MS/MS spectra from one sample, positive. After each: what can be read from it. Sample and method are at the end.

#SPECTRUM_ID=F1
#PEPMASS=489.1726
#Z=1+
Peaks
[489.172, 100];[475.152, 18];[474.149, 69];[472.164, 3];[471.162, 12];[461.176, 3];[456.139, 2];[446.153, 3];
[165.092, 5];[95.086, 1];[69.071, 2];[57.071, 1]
Formula: undetermined. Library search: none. Retention 490 s.

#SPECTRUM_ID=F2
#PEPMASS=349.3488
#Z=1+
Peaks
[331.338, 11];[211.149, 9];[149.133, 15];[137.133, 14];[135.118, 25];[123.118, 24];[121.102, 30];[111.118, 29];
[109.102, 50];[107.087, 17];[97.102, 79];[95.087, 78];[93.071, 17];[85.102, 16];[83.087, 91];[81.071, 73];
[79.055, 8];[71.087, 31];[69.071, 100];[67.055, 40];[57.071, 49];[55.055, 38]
By mass alone: 149.133 C11H17+, 137.133 C10H17+, 135.118 C10H15+, 123.118 C9H15+, 121.102 C9H13+, 111.118 C8H15+, 109.102 C8H13+, 107.087 C8H11+, 97.102 C7H13+, 95.087 C7H11+, 93.071 C7H9+, 85.102 C6H13+, 83.087 C6H11+, 81.071 C6H9+, 79.055 C6H7+, 71.087 C5H11+, 69.071 C5H9+, 67.055 C5H7+, 57.071 C4H9+, 55.055 C4H7+. Formula: undetermined. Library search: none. Retention 494 s.

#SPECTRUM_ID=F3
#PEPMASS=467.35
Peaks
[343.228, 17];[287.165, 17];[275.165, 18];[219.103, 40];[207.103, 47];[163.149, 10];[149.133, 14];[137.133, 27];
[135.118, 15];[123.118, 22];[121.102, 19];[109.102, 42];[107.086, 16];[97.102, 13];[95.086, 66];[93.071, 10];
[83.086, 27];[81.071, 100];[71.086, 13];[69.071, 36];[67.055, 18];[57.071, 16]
By mass alone: 163.149 C12H19+, 149.133 C11H17+, 137.133 C10H17+, 135.118 C10H15+, 123.118 C9H15+, 121.102 C9H13+, 109.102 C8H13+, 107.086 C8H11+, 97.102 C7H13+, 95.086 C7H11+, 93.071 C7H9+, 83.086 C6H11+, 81.071 C6H9+, 71.086 C5H11+, 69.071 C5H9+, 67.055 C5H7+, 57.071 C4H9+. Formula: undetermined. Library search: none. Retention 493 s.

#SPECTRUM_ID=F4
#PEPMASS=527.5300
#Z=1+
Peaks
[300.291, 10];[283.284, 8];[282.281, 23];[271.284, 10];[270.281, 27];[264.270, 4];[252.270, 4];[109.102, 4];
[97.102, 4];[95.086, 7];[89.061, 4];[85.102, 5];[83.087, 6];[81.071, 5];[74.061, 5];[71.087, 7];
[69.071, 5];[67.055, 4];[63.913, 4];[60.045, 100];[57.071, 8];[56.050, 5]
By mass alone: 95.086 C7H11+, 83.087 C6H11+, 81.071 C6H9+, 74.061 C3H8NO+, 71.087 C5H11+, 69.071 C5H9+, 60.045 C2H6NO+, 57.071 C4H9+. Formula: undetermined. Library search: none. Retention 486 s.

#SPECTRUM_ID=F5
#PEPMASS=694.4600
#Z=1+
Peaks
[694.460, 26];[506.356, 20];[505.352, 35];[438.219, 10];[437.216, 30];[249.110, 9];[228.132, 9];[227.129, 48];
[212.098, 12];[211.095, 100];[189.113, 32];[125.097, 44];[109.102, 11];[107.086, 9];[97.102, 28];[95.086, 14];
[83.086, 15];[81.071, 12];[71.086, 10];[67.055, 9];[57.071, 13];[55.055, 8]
Ion formula probably C37H66NaO10+. Retention 492 s.

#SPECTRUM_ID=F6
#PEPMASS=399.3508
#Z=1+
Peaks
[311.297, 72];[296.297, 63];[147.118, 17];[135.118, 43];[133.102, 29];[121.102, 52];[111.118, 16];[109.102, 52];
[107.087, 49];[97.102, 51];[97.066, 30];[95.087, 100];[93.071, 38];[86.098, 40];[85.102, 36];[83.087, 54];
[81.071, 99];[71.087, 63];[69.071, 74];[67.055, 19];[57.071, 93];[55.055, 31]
By mass alone: 135.118 C10H15+, 109.102 C8H13+, 107.087 C8H11+, 97.066 C6H9O+, 95.087 C7H11+, 86.098 C5H12N+, 83.087 C6H11+, 55.055 C4H7+. Possible markers: 86.098 (leucine or isoleucine immonium). Formula: undetermined. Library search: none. Retention 500 s.

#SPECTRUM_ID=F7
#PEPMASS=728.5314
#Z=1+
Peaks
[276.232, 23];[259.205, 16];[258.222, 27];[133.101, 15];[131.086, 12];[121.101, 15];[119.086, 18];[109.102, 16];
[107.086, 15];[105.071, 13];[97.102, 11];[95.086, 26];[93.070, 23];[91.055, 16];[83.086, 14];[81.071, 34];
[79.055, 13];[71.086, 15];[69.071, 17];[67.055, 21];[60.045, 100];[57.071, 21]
By mass alone: 133.101 C10H13+, 131.086 C10H11+, 121.101 C9H13+, 119.086 C9H11+, 109.102 C8H13+, 107.086 C8H11+, 105.071 C8H9+, 97.102 C7H13+, 95.086 C7H11+, 93.070 C7H9+, 91.055 C7H7+, 83.086 C6H11+, 81.071 C6H9+, 79.055 C6H7+, 71.086 C5H11+, 69.071 C5H9+, 67.055 C5H7+, 60.045 C2H6NO+, 57.071 C4H9+. Possible markers: 91.055 (benzyl or tropylium). Formula: undetermined. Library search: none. Retention 488 s.

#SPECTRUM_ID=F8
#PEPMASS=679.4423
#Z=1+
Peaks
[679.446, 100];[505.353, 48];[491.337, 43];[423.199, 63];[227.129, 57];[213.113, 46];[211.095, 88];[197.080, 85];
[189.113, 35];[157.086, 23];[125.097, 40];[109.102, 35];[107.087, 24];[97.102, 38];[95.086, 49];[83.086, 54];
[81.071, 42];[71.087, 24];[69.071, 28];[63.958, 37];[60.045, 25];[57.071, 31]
By mass alone: 125.097 C8H13O+, 109.102 C8H13+, 107.087 C8H11+, 97.102 C7H13+, 95.086 C7H11+, 83.086 C6H11+, 81.071 C6H9+, 71.087 C5H11+, 69.071 C5H9+, 60.045 C2H6NO+, 57.071 C4H9+. Formula: undetermined. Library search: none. Retention 486 s.

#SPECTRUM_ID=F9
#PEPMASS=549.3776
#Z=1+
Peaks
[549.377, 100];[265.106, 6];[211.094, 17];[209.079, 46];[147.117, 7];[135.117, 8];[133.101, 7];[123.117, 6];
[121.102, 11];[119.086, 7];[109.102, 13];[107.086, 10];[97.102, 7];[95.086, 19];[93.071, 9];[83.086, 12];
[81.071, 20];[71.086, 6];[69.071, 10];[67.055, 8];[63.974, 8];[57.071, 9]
By mass alone: 147.117 C11H15+, 135.117 C10H15+, 133.101 C10H13+, 123.117 C9H15+, 121.102 C9H13+, 119.086 C9H11+, 109.102 C8H13+, 107.086 C8H11+, 97.102 C7H13+, 95.086 C7H11+, 93.071 C7H9+, 83.086 C6H11+, 81.071 C6H9+, 71.086 C5H11+, 69.071 C5H9+, 67.055 C5H7+, 57.071 C4H9+. Formula: undetermined. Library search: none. Retention 499 s.

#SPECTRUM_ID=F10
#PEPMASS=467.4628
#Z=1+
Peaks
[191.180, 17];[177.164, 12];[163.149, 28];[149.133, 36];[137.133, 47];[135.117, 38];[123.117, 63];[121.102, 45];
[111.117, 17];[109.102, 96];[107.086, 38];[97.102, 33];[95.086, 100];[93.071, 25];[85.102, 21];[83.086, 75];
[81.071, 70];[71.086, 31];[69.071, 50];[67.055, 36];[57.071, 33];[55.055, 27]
By mass alone: 163.149 C12H19+, 149.133 C11H17+, 137.133 C10H17+, 135.117 C10H15+, 123.117 C9H15+, 121.102 C9H13+, 111.117 C8H15+, 109.102 C8H13+, 107.086 C8H11+, 97.102 C7H13+, 95.086 C7H11+, 93.071 C7H9+, 85.102 C6H13+, 83.086 C6H11+, 81.071 C6H9+, 71.086 C5H11+, 69.071 C5H9+, 67.055 C5H7+, 57.071 C4H9+, 55.055 C4H7+. Formula: undetermined. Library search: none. Retention 491 s.

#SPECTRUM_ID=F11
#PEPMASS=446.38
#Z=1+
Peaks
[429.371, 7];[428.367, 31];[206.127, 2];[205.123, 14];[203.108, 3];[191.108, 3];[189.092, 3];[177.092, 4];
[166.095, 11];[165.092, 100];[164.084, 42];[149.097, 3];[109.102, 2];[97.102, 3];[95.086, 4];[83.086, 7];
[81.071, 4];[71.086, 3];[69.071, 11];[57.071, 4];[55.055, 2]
By mass alone: 83.086 C6H11+, 69.071 C5H9+. Formula: undetermined. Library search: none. Retention 486 s.

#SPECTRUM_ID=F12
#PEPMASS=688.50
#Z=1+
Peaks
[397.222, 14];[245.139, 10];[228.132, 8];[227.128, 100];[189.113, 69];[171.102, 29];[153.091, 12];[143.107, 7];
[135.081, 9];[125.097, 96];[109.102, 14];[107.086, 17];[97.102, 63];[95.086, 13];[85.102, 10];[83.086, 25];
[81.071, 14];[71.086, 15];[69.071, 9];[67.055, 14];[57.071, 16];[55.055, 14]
By mass alone: 143.107 C8H15O2+, 125.097 C8H13O+, 109.102 C8H13+, 107.086 C8H11+, 97.102 C7H13+, 95.086 C7H11+, 85.102 C6H13+, 83.086 C6H11+, 81.071 C6H9+, 71.086 C5H11+, 69.071 C5H9+, 67.055 C5H7+, 57.071 C4H9+, 55.055 C4H7+. Formula: undetermined. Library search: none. Retention 492 s.

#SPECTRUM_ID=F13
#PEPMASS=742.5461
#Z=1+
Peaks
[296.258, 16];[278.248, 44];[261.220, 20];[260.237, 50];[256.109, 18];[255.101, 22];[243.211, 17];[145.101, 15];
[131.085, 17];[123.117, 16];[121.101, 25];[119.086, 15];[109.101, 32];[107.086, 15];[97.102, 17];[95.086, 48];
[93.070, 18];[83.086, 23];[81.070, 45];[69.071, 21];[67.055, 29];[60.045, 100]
By mass alone: 145.101 C11H13+, 131.085 C10H11+, 123.117 C9H15+, 121.101 C9H13+, 119.086 C9H11+, 109.101 C8H13+, 107.086 C8H11+, 97.102 C7H13+, 95.086 C7H11+, 93.070 C7H9+, 83.086 C6H11+, 81.070 C6H9+, 69.071 C5H9+, 67.055 C5H7+, 60.045 C2H6NO+. Formula: undetermined. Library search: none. Retention 496 s.

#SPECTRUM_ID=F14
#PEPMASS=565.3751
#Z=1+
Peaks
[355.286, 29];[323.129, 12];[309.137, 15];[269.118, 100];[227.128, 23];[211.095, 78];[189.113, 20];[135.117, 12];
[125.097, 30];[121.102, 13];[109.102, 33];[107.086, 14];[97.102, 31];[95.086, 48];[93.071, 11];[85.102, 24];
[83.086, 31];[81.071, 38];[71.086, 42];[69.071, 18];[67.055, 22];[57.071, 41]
By mass alone: 135.117 C10H15+, 125.097 C8H13O+, 121.102 C9H13+, 109.102 C8H13+, 107.086 C8H11+, 97.102 C7H13+, 95.086 C7H11+, 93.071 C7H9+, 85.102 C6H13+, 83.086 C6H11+, 81.071 C6H9+, 71.086 C5H11+, 69.071 C5H9+, 67.055 C5H7+, 57.071 C4H9+. Formula: undetermined. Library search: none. Retention 493 s.

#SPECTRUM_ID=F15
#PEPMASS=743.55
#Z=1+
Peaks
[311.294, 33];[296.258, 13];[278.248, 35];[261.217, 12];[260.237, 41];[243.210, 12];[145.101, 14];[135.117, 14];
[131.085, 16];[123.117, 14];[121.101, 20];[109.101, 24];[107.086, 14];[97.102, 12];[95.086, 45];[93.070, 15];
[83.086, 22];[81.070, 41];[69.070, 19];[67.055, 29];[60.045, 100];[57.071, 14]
By mass alone: 145.101 C11H13+, 135.117 C10H15+, 131.085 C10H11+, 123.117 C9H15+, 121.101 C9H13+, 109.101 C8H13+, 107.086 C8H11+, 97.102 C7H13+, 95.086 C7H11+, 93.070 C7H9+, 83.086 C6H11+, 81.070 C6H9+, 69.070 C5H9+, 67.055 C5H7+, 60.045 C2H6NO+, 57.071 C4H9+. Formula: undetermined. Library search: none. Retention 497 s.

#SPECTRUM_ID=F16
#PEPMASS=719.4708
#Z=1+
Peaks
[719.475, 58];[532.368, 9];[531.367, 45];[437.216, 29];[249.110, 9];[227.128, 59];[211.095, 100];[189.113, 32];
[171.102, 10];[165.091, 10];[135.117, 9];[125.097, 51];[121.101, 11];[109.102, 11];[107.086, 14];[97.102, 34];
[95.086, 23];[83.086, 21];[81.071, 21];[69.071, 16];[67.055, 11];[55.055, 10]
By mass alone: 135.117 C10H15+, 125.097 C8H13O+, 121.101 C9H13+, 109.102 C8H13+, 107.086 C8H11+, 97.102 C7H13+, 95.086 C7H11+, 83.086 C6H11+, 81.071 C6H9+, 69.071 C5H9+, 67.055 C5H7+, 55.055 C4H7+. Formula: undetermined. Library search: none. Retention 493 s.

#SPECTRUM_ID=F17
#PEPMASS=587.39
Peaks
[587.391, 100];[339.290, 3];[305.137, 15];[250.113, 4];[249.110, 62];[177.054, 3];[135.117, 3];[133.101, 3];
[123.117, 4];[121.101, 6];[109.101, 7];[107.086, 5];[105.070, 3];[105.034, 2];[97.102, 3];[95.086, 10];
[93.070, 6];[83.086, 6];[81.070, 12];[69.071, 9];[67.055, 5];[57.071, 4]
By mass alone: 135.117 C10H15+, 123.117 C9H15+, 121.101 C9H13+, 109.101 C8H13+, 107.086 C8H11+, 105.070 C8H9+, 95.086 C7H11+, 93.070 C7H9+, 83.086 C6H11+, 81.070 C6H9+, 69.071 C5H9+, 67.055 C5H7+, 57.071 C4H9+. Formula: undetermined. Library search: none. Retention 490 s.

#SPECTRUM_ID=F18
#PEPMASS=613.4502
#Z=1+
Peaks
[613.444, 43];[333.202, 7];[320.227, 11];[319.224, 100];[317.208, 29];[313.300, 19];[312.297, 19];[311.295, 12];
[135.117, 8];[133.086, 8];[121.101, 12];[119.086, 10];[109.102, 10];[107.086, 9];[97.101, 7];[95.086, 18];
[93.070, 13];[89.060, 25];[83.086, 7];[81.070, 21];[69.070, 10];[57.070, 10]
By mass alone: 135.117 C10H15+, 121.101 C9H13+, 119.086 C9H11+, 109.102 C8H13+, 107.086 C8H11+, 97.101 C7H13+, 95.086 C7H11+, 93.070 C7H9+, 89.060 C4H9O2+, 83.086 C6H11+, 81.070 C6H9+, 69.070 C5H9+, 57.070 C4H9+. Possible markers: 89.060 (polyethylene glycol unit). Formula: undetermined. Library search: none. Retention 500 s.

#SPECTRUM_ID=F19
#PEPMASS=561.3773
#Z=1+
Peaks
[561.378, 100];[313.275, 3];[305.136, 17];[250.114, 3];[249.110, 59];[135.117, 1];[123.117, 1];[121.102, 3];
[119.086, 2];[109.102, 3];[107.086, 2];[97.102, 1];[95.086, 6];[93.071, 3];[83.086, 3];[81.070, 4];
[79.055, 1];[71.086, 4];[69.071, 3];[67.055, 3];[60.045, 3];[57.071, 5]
By mass alone: 109.102 C8H13+, 95.086 C7H11+, 83.086 C6H11+, 81.070 C6H9+, 71.086 C5H11+, 60.045 C2H6NO+, 57.071 C4H9+. Formula: undetermined. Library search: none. Retention 488 s.

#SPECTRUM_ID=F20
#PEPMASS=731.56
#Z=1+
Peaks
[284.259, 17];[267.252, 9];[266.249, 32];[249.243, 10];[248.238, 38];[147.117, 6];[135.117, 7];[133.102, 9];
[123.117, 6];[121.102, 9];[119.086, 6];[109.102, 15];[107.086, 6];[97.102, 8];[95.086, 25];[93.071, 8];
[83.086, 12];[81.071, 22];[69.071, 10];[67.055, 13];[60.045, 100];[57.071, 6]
By mass alone: 147.117 C11H15+, 135.117 C10H15+, 133.102 C10H13+, 123.117 C9H15+, 121.102 C9H13+, 119.086 C9H11+, 109.102 C8H13+, 107.086 C8H11+, 97.102 C7H13+, 95.086 C7H11+, 93.071 C7H9+, 83.086 C6H11+, 81.071 C6H9+, 69.071 C5H9+, 67.055 C5H7+, 60.045 C2H6NO+, 57.071 C4H9+. Formula: undetermined. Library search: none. Retention 494 s.

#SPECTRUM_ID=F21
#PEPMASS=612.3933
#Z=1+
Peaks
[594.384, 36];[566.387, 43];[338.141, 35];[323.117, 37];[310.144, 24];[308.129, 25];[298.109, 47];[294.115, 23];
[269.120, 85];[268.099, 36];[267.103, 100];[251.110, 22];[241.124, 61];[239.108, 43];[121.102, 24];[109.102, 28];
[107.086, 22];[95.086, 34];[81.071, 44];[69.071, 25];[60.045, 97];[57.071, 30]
By mass alone: 121.102 C9H13+, 109.102 C8H13+, 107.086 C8H11+, 95.086 C7H11+, 81.071 C6H9+, 69.071 C5H9+, 60.045 C2H6NO+, 57.071 C4H9+. Formula: undetermined. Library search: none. Retention 481 s.

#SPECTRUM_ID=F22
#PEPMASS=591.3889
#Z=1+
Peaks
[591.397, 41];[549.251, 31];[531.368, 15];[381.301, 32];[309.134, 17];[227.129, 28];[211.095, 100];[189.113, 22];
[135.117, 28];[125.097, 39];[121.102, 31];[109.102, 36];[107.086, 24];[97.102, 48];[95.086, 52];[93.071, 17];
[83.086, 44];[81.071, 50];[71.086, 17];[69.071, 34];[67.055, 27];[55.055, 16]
By mass alone: 135.117 C10H15+, 125.097 C8H13O+, 121.102 C9H13+, 109.102 C8H13+, 107.086 C8H11+, 97.102 C7H13+, 95.086 C7H11+, 93.071 C7H9+, 83.086 C6H11+, 81.071 C6H9+, 71.086 C5H11+, 69.071 C5H9+, 67.055 C5H7+, 55.055 C4H7+. Formula: undetermined. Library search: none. Retention 495 s.

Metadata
Organism: Euphorbiaceae
Acquired on: Q-Exactive Plus
Preparation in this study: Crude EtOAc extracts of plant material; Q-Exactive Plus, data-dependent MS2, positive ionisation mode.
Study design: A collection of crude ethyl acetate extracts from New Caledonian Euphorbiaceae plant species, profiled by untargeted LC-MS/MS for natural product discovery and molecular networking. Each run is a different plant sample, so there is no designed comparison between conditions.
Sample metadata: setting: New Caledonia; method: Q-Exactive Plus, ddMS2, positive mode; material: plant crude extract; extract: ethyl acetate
Project: New Caledonian Euphorbiaceae part1
